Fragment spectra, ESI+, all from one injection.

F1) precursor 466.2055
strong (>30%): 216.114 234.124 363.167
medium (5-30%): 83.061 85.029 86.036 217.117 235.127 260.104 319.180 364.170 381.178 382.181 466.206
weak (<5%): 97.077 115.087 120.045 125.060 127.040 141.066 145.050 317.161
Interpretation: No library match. Formula: undetermined. Small ions: 85.029 C4H5O2+, 83.061 C4H7N2+. tR 5.1 min.

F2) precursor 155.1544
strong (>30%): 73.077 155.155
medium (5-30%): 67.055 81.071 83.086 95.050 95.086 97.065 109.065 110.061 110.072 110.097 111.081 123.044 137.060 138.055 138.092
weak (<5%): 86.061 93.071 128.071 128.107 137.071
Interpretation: Best ion formula, uncertain: C9H19N2+. The call may need more than this one scan. tR 5.1 min.

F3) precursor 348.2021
strong (>30%): 70.066 [C4H8N+] 348.202 [C16H30NO7+ precursor]
medium (5-30%): 69.034 [C4H5O+] 81.034 [C5H5O+] 85.029 [C4H5O2+] 97.029 [C5H5O2+] 109.029 [C6H5O2+] 127.039 [C6H7O3+] 130.087 [C6H12NO2+] 187.060 [C8H11O5+] 274.129
weak (<5%): 71.069 99.044 [C5H7O2+] 107.050 128.071 145.050 173.045 256.118
Interpretation: Best ion formula, uncertain: C16H30NO7+. tR 5.1 min.

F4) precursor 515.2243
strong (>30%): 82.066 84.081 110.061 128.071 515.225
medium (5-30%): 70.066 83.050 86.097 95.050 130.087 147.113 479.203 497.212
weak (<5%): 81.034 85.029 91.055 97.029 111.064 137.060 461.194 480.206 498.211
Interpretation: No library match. Ranked ion formulas (unconfirmed): C23H35N2O11+, score 0.82. If C23H35N2O11+: fragments: 479.203 C23H31N2O9+, 147.113 C6H15N2O2+, 130.087 C6H12NO2+, 128.071 C6H10NO2+, 110.061 C6H8NO+, 95.050 C6H7O+, 86.097 C5H12N+, 84.081 C5H10N+, 83.050 C5H7O+, 82.066 C5H8N+, 70.066 C4H8N+. tR 5.1 min.

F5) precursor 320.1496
strong (>30%): 107.050 [C7H7O+] 121.065 [C8H9O+] 127.039 [C6H7O3+] 137.060 [C8H9O2+] 147.044 [C9H7O2+] 194.118 [C11H16NO2+]
medium (5-30%): 70.066 [C4H8N+] 73.066 [C4H9O+] 85.029 [C4H5O2+] 97.029 [C5H5O2+] 98.061 [C5H8NO+] 119.049 [C8H7O+] 122.069 136.076 [C8H10NO+] 179.070 [C10H11O3+] 215.103 231.102 [C14H15O3+ (C3H7NO2 lost)] 249.112 [C14H17O4+ (C3H5NO lost)] 267.123 [C14H19O5+ (C3H3N lost)] 285.131 303.138 320.154 [C17H22NO5+ precursor]
Interpretation: Ion C17H22NO5+, likely [M+H]+ of C17H21NO5; structure open. tR 5.1 min.

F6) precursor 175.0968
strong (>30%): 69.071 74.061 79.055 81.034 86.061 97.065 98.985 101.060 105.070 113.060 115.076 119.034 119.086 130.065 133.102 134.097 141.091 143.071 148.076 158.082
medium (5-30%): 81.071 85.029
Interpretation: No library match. Formula: undetermined. Precursor loses CH4O to 143.071, C4H8 to 119.034, C2H4O2 to 115.076. Small ions: 143.071 C7H11O3+, 141.091 C8H13O2+, 130.065 C9H8N+, 119.034 C4H7O4+, 115.076 C6H11O2+, 113.060 C6H9O2+, 101.060 C5H9O2+, 97.065 C6H9O+, 85.029 C4H5O2+, 81.071 C6H9+. tR 5.1 min.

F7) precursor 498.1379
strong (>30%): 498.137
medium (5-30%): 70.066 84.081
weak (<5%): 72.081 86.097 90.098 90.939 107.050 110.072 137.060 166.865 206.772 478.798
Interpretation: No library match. Formula: undetermined. Small ions: 110.072 C5H8N3+, 107.050 C7H7O+, 86.097 C5H12N+, 84.081 C5H10N+, 72.081 C4H10N+, 70.066 C4H8N+. tR 5.1 min.

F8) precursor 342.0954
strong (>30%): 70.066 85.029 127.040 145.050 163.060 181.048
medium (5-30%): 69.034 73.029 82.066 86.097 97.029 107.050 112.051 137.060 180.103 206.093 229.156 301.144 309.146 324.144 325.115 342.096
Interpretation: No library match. Formula: undetermined. Small ions: 137.060 C8H9O2+, 127.040 C6H7O3+, 112.051 C4H6N3O+, 107.050 C7H7O+, 97.029 C5H5O2+, 85.029 C4H5O2+, 82.066 C5H8N+. tR 5.1 min.

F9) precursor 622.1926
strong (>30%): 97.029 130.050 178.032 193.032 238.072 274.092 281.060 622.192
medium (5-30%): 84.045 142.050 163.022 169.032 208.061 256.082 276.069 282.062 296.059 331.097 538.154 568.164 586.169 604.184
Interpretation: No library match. Formula: undetermined. Precursor loses H2O to 604.184, 3 H2O to 568.164. Small ions: 130.050 C5H8NO3+, 97.029 C5H5O2+, 84.045 C4H6NO+. tR 5.1 min.

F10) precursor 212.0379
strong (>30%): 165.025 [C8H7NOS+•] 167.071 194.027 [C9H8NO2S+ (H2O lost)] 212.038 [C9H10NO3S+ precursor]
medium (5-30%): 69.034 [C4H5O+] 88.076 98.061 [C5H8NO+] 105.038 107.050 [C7H7O+] 125.060 [C7H9O2+ (C2HNOS lost)] 133.053 138.038 [C7H8NS+ (C2H2O3 lost)] 149.097 151.076 166.033 [C8H8NOS+ (CH2O2 lost)] 169.087 181.050 194.082 195.031
weak (<5%): 79.055 [C6H7+] 109.065 [C7H9O+] 123.045 [C7H7O2+ (C2H3NOS lost)]
Interpretation: Best ion formula, uncertain: C9H10NO3S+. The call may need more than this one scan. tR 5.1 min.

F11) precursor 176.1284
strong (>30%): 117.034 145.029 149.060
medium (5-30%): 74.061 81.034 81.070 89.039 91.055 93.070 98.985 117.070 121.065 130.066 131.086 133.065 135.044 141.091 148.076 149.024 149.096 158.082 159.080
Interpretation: Best ion formula, uncertain: C8H18NO3+. Much of the strong signal is not assigned to this ion. tR 5.2 min.

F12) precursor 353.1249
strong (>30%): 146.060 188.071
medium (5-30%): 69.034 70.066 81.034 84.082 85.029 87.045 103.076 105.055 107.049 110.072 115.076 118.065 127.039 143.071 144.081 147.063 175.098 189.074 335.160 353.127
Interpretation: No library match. Ranked ion formulas (unconfirmed): C18H17N4O4+, score 0.52. If right, neutral C18H16N4O4, [M+H]+. If C18H17N4O4+: assigned ions: 188.071 C11H10NO2+, 146.060 C9H8NO+, 144.081 C10H10N+, 143.071 C7H11O3+, 127.039 C6H7O3+, 118.065 C8H8N+, 115.076 C6H11O2+, 110.072 C5H8N3+, 107.049 C7H7O+, 105.055 C4H9O3+, 87.045 C4H7O2+, 85.029 C4H5O2+, 84.082 C5H10N+, 81.034 C5H5O+, 70.066 C4H8N+, 69.034 C4H5O+. tR 5.2 min.

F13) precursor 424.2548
strong (>30%): 209.154 [C13H21O2+] 227.164 [C13H23O3+] 263.053
medium (5-30%): 70.066 85.029 [C4H5O2+] 95.050 [C6H7O+] 97.065 [C6H9O+] 107.086 [C8H11+] 115.076 [C6H11O2+] 121.102 [C9H13+] 133.101 [C10H13+] 151.112 [C10H15O+] 153.092 [C9H13O2+] 167.143 [C11H19O+] 173.132 [C13H17+] 175.149 [C13H19+] 191.143 [C13H19O+] 193.159 [C13H21O+] 203.053 210.157 246.112 263.138
Interpretation: Ion C19H38NO9+, likely [M+NH4]+ of C19H34O9; structure open. tR 5.2 min.
Candidates for C19H34O9 [M+NH4]+, with the chance of each: CC1CCC2(O1)C(C)(O)CC(O)C(OC1OC(CO)C(O)C(O)C1O)C2(C)C 5%; CC(O)C=CC1(O)C(C)C(O)C(OC2OC(CO)C(O)C(O)C2O)CC1(C)C 5%; CC(C=CC1(O)C(C)(C)CCC(O)C1(C)O)OC1OC(CO)C(O)C(O)C1O 4%; not listed 86%

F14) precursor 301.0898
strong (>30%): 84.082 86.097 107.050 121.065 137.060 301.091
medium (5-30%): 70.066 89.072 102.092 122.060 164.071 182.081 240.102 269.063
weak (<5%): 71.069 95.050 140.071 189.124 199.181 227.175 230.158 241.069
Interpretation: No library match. Formula: undetermined. Small ions: 122.060 C7H8NO+, 121.065 C8H9O+, 107.050 C7H7O+, 89.072 C3H9N2O+, 86.097 C5H12N+, 84.082 C5H10N+. tR 5.2 min.

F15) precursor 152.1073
strong (>30%): 152.107 [C9H14NO+ precursor]
medium (5-30%): 79.055 [C6H7+ (C3H7NO lost)] 93.071 [C7H9+ (C2H5NO lost)] 95.050 [C6H7O+ (C3H7N lost)] 107.086 [C8H11+ (CH3NO lost)] 108.045 [C6H6NO+ (C3H8 lost)] 109.065 [C7H9O+ (C2H5N lost)] 134.060 135.081 [C9H11O+ (NH3 lost)]
weak (<5%): 80.050 [C5H6N+ (C4H8O lost)] 81.071 [C6H9+ (C3H5NO lost)] 83.050 [C5H7O+ (C4H7N lost)] 91.055 [C7H7+ (C2H7NO lost)] 96.082 [C6H10N+ (C3H4O lost)] 106.066 [C7H8N+ (C2H6O lost)] 107.050 [C7H7O+ (C2H7N lost)] 109.053 [C6H7NO+•] 111.045 111.081 [C7H11O+ (C2H3N lost)] 124.076 [C7H10NO+ (C2H4 lost)] 124.100 125.060
Interpretation: Best ion formula, uncertain: C9H14NO+. tR 5.2 min.

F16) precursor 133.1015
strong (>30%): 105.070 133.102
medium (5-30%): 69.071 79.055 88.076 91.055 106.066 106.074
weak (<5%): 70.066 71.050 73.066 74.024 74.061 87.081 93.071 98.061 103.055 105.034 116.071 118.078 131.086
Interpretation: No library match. Formula: undetermined. Precursor loses C2H4 to 105.070, C3H6 to 91.055. Small ions: 131.086 C10H11+, 105.070 C8H9+, 91.055 C7H7+, 79.055 C6H7+, 69.071 C5H9+. tR 5.2 min.

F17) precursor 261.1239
strong (>30%): 146.060 [C9H8NO+] 188.071 [C11H10NO2+ (C3H7NO lost)]
medium (5-30%): 84.045 [C4H6NO+] 85.029 [C4H5O2+] 118.066 [C8H8N+] 132.081 [C9H10N+] 144.081 [C10H10N+] 147.064 170.060 [C11H8NO+ (C3H9NO2 lost)] 189.075 215.119 [C13H15N2O+ (CH2O2 lost)] 243.113 [C14H15N2O2+ (H2O lost)] 261.125 [C14H17N2O3+ precursor]
weak (<5%): 113.024 130.050 133.085 158.085 159.066 197.108 [C13H13N2+ (CH2O2 + H2O lost)] 202.087 244.096 244.120
Interpretation: Tentatively 3-(1H-indol-3-yl)-2-(2-oxopropylamino)propanoic acid, CC(=O)CNC(Cc1c[nH]c2ccccc12)C(=O)O or a related isomer (C14H16N2O3, [M+H]+). Likely class: Indoles and derivatives. tR 5.2 min.
Candidates for C14H16N2O3 [M+H]+, with the chance of each: 3-(1H-indol-3-yl)-2-(2-oxopropylamino)propanoic acid, CC(=O)CNC(Cc1c[nH]c2ccccc12)C(=O)O 26%; CC(C=O)NC(Cc1c[nH]c2ccccc12)C(=O)O 4%; not listed 70%

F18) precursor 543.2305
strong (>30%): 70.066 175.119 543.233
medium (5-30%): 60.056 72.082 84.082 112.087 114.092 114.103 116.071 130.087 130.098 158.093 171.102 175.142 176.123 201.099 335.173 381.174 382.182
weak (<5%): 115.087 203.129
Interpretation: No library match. Formula: undetermined. Small ions: 171.102 C9H15O3+, 158.093 C6H12N3O2+, 130.098 C5H12N3O+, 130.087 C6H12NO2+, 116.071 C5H10NO2+, 114.103 C5H12N3+, 114.092 C6H12NO+, 112.087 C5H10N3+, 84.082 C5H10N+, 72.082 C4H10N+. tR 5.2 min.

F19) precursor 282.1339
strong (>30%): 89.060 [C4H9O2+] 98.061 [C5H8NO+] 114.962 167.071 [C9H11O3+] 195.066 [C10H11O4+ (C4H9NO lost)]
medium (5-30%): 70.066 [C4H8N+] 71.050 [C4H7O+] 81.034 [C5H5O+] 84.081 [C5H10N+] 107.050 [C7H7O+] 112.076 [C6H10NO+] 123.044 [C7H7O2+] 127.039 [C6H7O3+] 133.086 [C6H13O3+] 134.096 [C9H12N+] 147.092 148.096 163.039 [C9H7O3+] 171.024 179.069 265.069 282.130
Interpretation: Ion C14H20NO5+, likely [M+H]+ of C14H19NO5; structure open. tR 5.2 min.
Candidates for C14H19NO5 [M+H]+, with the chance of each: Trimetozine, COc1cc(C(=O)N2CCOCC2)cc(OC)c1OC 25%; COC1OC2COC(c3ccccc3)OC2C(O)C1N 4%; not listed 71%

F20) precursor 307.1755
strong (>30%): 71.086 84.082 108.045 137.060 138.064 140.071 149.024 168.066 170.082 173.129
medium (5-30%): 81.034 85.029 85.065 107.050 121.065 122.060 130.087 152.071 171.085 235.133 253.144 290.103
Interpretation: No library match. Formula: undetermined. Precursor loses 3 H2O to 253.144. Small ions: 173.129 C8H17N2O2+, 170.082 C8H12NO3+, 168.066 C8H10NO3+, 152.071 C8H10NO2+, 140.071 C7H10NO2+, 130.087 C6H12NO2+, 122.060 C7H8NO+, 108.045 C6H6NO+, 107.050 C7H7O+, 85.065 C5H9O+, 85.029 C4H5O2+, 84.082 C5H10N+, 81.034 C5H5O+. tR 5.2 min.

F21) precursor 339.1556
strong (>30%): 107.050 [C7H7O+] 110.061 [C6H8NO+] 164.071 [C9H10NO2+] 177.055 [C10H9O3+] 182.082 [C9H12NO3+] 234.088 339.156 [C16H23N2O6+ precursor]
medium (5-30%): 69.034 [C4H5O+] 70.066 [C4H8N+] 81.034 [C5H5O+] 95.061 [C5H7N2+] 121.065 [C8H9O+] 122.061 [C7H8NO+] 127.040 [C6H7O3+] 128.042 136.076 [C8H10NO+] 140.071 [C7H10NO2+] 145.029 [C9H5O2+] 150.055 [C8H8NO2+] 162.103 165.074 321.144
Interpretation: Ion formula C16H23N2O6+; adduct and structure open. A better scan would help confirm this. tR 5.2 min.

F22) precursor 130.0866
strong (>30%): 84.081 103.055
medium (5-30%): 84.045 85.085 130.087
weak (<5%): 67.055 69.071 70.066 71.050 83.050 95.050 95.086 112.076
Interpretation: Ion C6H12NO2+, likely [M+H]+ of C6H11NO2; structure open. Much of the strong signal is not assigned to this ion. tR 5.3 min.

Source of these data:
Source: Cyrtopodium glutiniferum
Instrument: Q Exactive Plus
Study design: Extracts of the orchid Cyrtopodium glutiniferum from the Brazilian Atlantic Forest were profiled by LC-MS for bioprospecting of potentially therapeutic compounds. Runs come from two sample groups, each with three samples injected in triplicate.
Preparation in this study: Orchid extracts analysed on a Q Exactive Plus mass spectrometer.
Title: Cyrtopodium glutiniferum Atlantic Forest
